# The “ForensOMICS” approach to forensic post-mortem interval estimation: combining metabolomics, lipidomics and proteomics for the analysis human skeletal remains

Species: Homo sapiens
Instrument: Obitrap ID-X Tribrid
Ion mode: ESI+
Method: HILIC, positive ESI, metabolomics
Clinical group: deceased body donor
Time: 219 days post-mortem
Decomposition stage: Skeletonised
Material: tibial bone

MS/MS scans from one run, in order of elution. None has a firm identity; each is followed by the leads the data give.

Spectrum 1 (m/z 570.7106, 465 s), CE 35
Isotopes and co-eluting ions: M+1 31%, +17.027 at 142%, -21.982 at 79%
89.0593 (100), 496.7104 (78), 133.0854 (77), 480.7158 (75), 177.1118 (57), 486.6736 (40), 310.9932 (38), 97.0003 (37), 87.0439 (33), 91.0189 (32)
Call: Reads as inorganic or metal-containing ion. This scan alone may not settle the call. (p = 0.78)

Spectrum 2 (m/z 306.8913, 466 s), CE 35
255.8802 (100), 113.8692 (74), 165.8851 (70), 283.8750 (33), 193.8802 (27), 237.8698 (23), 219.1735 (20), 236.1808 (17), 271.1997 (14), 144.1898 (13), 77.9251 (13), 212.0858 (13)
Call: Reads as inorganic or metal-containing ion. (p = 0.80)

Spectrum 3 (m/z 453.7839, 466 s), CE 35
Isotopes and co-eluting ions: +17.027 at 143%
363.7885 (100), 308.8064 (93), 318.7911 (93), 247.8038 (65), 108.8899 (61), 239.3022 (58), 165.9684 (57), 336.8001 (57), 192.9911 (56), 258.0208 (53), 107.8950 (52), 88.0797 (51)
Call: Reads as inorganic or metal-containing ion. (p = 0.65)

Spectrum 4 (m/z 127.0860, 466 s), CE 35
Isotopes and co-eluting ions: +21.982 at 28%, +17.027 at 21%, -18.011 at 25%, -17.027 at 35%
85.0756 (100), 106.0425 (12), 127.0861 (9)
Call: Ion C6H11N2O+, likely [M+H]+ of C6H10N2O; structure open. This scan alone may not settle the call. (p = 0.77).
Peak assignments: 127.0861: C6H11N2O+ precursor | 85.0756: C4H9N2+ (loss of C2H2O)

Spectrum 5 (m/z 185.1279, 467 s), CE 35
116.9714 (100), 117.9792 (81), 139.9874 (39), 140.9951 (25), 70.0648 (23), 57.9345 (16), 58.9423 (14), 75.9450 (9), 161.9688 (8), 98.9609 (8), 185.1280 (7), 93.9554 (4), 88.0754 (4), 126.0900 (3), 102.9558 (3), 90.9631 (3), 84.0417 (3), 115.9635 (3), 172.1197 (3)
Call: Ion C9H17N2O2+, likely [M+H]+ of C9H16N2O2; structure open. Much of the strong signal is not assigned to this ion. The spectrum may be mixed.

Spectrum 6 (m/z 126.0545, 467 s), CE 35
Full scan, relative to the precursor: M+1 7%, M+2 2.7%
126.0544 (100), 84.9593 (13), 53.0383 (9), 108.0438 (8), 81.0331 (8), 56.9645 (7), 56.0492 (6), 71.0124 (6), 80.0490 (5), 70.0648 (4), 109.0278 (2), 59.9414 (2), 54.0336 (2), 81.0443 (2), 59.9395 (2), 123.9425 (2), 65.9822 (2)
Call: Ion C6H8NO2+, likely [M+H]+ of C6H7NO2; structure open. (p = 0.76).
Ranked candidates for C6H7NO2 [M+H]+: 5% 2-methyl-4H-1,4-oxazepin-5-one, CC1=CNC(=O)C=CO1 | 4% 5-hydroxy-2-methyl-3H-pyridin-4-one, CC1=NC=C(O)C(=O)C1 | 3% 5-hydroxy-6-methyl-3H-pyridin-4-one, CC1=C(O)C(=O)CC=N1 | 88% not listed
Peak assignments: 126.0544: C6H8NO2+ precursor | 109.0278: C6H5O2+ (loss of NH3) | 108.0438: C6H6NO+ (loss of H2O) | 81.0331: C5H5O+ (loss of CH3NO) | 80.0490: C5H6N+ (loss of CH2O2) | 71.0124: C3H3O2+ (loss of C3H5N) | 70.0648: C4H8N+ (loss of C2O2) | 56.0492: C3H6N+ (loss of C3H2O2) | 54.0336: C3H4N+ (loss of C3H4O2) | 53.0383: C4H5+ (loss of C2H3NO2)

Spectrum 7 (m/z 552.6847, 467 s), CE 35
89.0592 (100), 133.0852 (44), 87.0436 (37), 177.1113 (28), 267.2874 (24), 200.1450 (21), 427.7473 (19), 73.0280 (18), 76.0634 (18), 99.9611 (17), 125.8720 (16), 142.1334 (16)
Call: Unassigned. The spectrum may be mixed.

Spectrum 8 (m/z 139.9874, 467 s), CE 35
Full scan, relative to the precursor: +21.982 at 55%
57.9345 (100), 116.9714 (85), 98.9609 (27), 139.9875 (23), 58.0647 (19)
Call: Reads as inorganic or metal-containing ion. (p = 0.80)

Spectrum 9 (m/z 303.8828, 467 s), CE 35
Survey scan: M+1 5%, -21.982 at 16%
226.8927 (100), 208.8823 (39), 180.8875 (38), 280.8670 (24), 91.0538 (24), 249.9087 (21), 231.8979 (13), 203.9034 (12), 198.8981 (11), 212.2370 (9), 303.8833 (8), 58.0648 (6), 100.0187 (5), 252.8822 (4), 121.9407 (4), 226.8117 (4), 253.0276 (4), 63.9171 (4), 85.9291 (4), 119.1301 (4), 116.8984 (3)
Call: Reads as inorganic or metal-containing ion. (p = 0.80)

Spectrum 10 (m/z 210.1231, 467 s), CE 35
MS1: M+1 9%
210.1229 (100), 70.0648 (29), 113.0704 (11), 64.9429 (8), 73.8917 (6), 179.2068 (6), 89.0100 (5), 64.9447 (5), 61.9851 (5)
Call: Tentative composition C10H16N3O2+. Class: Carboxylic acids and derivatives. (p = 0.73).
Peak assignments: 210.1229: C10H16N3O2+ precursor | 113.0704: C5H9N2O+ (loss of C5H7NO) | 70.0648: C4H8N+

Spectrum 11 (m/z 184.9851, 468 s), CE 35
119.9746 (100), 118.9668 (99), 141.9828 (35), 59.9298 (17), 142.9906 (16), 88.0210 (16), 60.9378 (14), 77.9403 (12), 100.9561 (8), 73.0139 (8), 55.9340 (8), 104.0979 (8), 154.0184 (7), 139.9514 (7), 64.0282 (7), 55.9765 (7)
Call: Reads as inorganic or metal-containing ion. (p = 0.80)

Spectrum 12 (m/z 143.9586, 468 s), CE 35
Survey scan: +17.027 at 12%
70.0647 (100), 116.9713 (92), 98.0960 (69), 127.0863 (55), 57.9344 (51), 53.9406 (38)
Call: Reads as inorganic or metal-containing ion. This scan alone may not settle the call. (p = 0.78)

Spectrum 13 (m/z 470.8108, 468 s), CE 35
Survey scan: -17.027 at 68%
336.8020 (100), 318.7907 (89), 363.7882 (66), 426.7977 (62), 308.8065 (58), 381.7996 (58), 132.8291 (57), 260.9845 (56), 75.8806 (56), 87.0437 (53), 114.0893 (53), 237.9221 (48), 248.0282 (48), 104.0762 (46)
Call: Reads as inorganic or metal-containing ion. (p = 0.65)

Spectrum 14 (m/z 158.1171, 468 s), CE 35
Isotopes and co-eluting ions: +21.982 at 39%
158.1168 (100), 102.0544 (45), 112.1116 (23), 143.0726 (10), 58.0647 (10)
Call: Ion C8H16NO2+, likely [M+H]+ of C8H15NO2; structure open. (p = 0.84).
Ranked candidates for C8H15NO2 [M+H]+: 10% butyl 3-imino-2-methylpropanoate, CCCCOC(=O)C(C)C=N | 90% not listed
Peak assignments: 158.1168: C8H16NO2+ precursor | 112.1116: C7H14N+ (loss of CH2O2) | 102.0544: C4H8NO2+ (loss of C4H8) | 58.0647: C3H8N+

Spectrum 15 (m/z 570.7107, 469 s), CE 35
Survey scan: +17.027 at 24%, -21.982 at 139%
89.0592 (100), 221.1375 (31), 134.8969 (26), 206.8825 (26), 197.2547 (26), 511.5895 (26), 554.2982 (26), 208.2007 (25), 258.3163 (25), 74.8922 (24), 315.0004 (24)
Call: Reads as inorganic or metal-containing ion. This scan alone may not settle the call. (p = 0.78)

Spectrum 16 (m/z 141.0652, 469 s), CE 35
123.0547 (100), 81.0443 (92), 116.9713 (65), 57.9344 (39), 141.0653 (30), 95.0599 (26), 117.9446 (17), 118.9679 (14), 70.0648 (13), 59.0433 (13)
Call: [M+H]+ of C6H8N2O2; best candidate, uncertain: imidazole propionate, O=C(O)CCc1c[nH]cn1. Class: Azoles. (p = 0.50) The spectrum may be mixed.
Ranked candidates for C6H8N2O2 [M+H]+: 50% imidazole propionate, O=C(O)CCc1c[nH]cn1 | 5% 2-(1,2-dihydropyrazin-2-yl)acetic acid, O=C(O)CC1C=NC=CN1 | 45% not listed
Peak assignments: 141.0653: C6H9N2O2+ precursor | 123.0547: C6H7N2O+ (loss of H2O) | 95.0599: C5H7N2+ (loss of CH2O2) | 81.0443: C4H5N2+ (loss of C2H4O2) | 70.0648: C4H8N+ (loss of C2HNO2)

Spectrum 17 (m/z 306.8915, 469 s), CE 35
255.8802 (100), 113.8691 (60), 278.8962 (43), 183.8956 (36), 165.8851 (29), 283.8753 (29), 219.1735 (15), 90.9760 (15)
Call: Reads as inorganic or metal-containing ion. (p = 0.80)

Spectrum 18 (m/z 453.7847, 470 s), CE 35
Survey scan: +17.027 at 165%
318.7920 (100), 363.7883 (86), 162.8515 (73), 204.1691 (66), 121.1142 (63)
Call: Reads as inorganic or metal-containing ion. (p = 0.65)

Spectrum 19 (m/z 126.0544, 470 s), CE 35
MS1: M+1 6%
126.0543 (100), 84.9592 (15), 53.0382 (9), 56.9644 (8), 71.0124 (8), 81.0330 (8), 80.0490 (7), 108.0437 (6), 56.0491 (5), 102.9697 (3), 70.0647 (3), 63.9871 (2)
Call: Ion C6H8NO2+, likely [M+H]+ of C6H7NO2; structure open. (p = 0.79).
Ranked candidates for C6H7NO2 [M+H]+: 9% 7-methyl-4H-1,4-oxazepin-5-one, CC1=CC(=O)NC=CO1 | 6% 2-methyl-4H-1,4-oxazepin-5-one, CC1=CNC(=O)C=CO1 | 4% Cc1occc(=O)c1N (in silico) | 3% 2-methyl-1,4-oxazepin-6-ol, CC1=CN=CC(O)=CO1 | 3% Cc1c(N)occc1=O (in silico) | 75% not listed
Peak assignments: 126.0543: C6H8NO2+ precursor | 108.0437: C6H6NO+ (loss of H2O) | 81.0330: C5H5O+ (loss of CH3NO) | 80.0490: C5H6N+ (loss of CH2O2) | 71.0124: C3H3O2+ (loss of C3H5N) | 70.0647: C4H8N+ (loss of C2O2) | 56.0491: C3H6N+ (loss of C3H2O2) | 53.0382: C4H5+ (loss of C2H3NO2)
